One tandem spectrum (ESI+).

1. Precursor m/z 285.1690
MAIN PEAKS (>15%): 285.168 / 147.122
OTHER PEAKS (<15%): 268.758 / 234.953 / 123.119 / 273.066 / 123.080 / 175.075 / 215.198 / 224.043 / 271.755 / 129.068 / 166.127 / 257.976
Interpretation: No confident formula. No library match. tR 228 s.

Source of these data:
Sample origin: Citrus sinensis
Acquired on: maXis 4G
Preparation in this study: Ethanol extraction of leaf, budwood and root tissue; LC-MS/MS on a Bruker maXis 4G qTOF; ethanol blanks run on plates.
Extract: ethanol
Material: Leaf
Disease rating: 1.5
Strain: Parson Brown scion
Genotype: rootstock Sour Orange
Setting: orchard grove
Health: Survivor
Title: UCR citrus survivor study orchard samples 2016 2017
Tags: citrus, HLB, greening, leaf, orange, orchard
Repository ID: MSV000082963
